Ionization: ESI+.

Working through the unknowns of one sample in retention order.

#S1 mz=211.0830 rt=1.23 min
**Intense (above 40% of base peak)** 180.0645 [C7H8N4O2+•]	211.0831 [C8H11N4O3+ precursor]
**Moderate (10-40%)** 80.9480	88.0759	138.0667 [C6H8N3O+ loss of C2H3NO2]	181.0726 [C7H9N4O2+ loss of CH2O]
**Faint (below 10%)** 59.0043	65.0417	69.9926 [C2NO2+ loss of C6H11N3O]	71.0247 [C2H3N2O+ loss of C6H8N2O2]	82.9451	111.0192 [C4H3N2O2+ loss of C4H8N2O]	123.0804	155.0686
C8H11N4O3+; most likely C8H10N4O3 as [M+H]+. No structure assigned. (p = 0.84).
Candidates for C8H10N4O3 [M+H]+, with the chance of each: COn1c(=O)c2c(ncn2C)n(C)c1=O (in silico), p=0.15 | 1-methoxy-3,8-dimethyl-7H-purine-2,6-dione, COn1c(=O)c2[nH]c(C)nc2n(C)c1=O, p=0.07 | 6-methoxy-1,4-dimethylpyrazolo[4,5-d]pyrimidine-5,7-dione, COn1c(=O)c2c(cnn2C)n(C)c1=O, p=0.05 | something else, p=0.73

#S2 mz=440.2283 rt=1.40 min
**Intense (above 40% of base peak)** 58.0656 [C3H8N+]
**Moderate (10-40%)** 175.0347	440.2295 [C22H34NO8+ precursor]
**Faint (below 10%)** 64.9825	78.9739	97.0036	107.0495 [C7H7O+]	189.1149	275.7982	368.8092	424.3226
[M+H]+ of C22H33NO8; a weak lead is CN(C)CC(c1ccc(OC2OC(C(=O)O)C(O)C(O)C2O)cc1)C1(O)CCCCC1 or something close to it. Likely class: Organooxygen compounds. This scan alone may not settle the call. (p = 0.60).
Candidates for C22H33NO8 [M+H]+, with the chance of each: CN(C)CC(c1ccc(OC2OC(C(=O)O)C(O)C(O)C2O)cc1)C1(O)CCCCC1, p=0.60 | something else, p=0.40

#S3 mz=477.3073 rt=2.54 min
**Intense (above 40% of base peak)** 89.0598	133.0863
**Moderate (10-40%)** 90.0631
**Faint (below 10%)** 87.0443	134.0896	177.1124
Small ions: 133.0863 C6H13O3+, 89.0598 C4H9O2+, 87.0443 C4H7O2+. Formula candidates: C25H41N4O5+ (score 0.22, explains 66%); C24H45O9+ (score 0.13, explains 62%).

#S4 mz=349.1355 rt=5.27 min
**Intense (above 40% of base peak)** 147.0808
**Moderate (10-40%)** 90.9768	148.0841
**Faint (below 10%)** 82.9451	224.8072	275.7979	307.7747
Tentative composition C22H22O2P+.

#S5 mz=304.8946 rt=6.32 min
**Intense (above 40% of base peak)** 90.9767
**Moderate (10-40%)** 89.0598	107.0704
Small ions: 89.0598 C4H9O2+.

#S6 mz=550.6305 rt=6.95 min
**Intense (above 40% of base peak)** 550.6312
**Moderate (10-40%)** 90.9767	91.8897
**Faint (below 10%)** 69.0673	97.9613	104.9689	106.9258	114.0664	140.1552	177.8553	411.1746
Likely inorganic or metal-containing ion. (p = 0.65)
